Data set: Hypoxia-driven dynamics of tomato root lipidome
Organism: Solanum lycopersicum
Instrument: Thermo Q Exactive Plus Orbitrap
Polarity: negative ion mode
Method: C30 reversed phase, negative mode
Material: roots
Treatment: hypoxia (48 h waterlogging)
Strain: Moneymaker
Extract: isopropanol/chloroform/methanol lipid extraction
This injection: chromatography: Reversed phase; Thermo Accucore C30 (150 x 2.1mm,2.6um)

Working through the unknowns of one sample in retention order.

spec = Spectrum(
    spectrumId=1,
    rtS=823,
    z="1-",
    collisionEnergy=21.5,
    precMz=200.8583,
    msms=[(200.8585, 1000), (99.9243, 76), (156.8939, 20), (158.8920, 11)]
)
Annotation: Likely inorganic or metal-containing ion.

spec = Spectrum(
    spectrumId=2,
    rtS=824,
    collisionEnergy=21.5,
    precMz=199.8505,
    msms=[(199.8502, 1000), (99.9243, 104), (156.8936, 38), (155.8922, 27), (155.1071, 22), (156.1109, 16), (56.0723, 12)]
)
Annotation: Likely inorganic or metal-containing ion.

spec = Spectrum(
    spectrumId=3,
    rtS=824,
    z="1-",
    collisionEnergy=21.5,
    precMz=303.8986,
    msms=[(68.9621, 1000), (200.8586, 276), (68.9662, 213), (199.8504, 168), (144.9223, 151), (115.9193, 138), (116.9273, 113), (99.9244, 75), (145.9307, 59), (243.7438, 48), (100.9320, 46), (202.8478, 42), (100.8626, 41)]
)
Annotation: Likely inorganic or metal-containing ion.

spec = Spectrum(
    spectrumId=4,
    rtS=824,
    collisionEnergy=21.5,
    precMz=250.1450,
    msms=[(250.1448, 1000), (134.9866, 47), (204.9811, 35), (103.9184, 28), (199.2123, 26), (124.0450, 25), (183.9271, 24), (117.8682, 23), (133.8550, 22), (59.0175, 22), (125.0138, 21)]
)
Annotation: Likely inorganic or metal-containing ion. A better scan would help confirm this.

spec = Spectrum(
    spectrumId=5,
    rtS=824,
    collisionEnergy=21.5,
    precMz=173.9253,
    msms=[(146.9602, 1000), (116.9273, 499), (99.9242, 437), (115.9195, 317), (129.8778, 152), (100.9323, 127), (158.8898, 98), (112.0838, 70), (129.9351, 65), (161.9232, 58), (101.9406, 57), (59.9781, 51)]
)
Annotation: Likely inorganic or metal-containing ion.

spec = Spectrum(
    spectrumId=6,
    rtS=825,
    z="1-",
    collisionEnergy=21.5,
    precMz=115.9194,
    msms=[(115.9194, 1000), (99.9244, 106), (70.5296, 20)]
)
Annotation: Likely inorganic or metal-containing ion. A better scan would help confirm this.

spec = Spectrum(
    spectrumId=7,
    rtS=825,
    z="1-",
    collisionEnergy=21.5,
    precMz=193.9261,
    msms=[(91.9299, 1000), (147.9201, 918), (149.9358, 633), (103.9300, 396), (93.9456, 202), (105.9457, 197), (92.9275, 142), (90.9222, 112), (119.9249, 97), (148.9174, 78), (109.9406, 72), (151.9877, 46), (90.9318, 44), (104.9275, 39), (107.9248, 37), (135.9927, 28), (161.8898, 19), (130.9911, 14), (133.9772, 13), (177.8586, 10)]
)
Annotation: Likely inorganic or metal-containing ion.

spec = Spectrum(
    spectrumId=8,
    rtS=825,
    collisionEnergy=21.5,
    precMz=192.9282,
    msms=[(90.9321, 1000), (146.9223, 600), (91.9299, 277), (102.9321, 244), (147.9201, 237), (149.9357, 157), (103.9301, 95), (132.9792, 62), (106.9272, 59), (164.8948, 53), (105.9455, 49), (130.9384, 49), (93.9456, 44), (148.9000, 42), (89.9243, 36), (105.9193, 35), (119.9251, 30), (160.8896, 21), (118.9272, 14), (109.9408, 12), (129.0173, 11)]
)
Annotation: Likely inorganic or metal-containing ion.
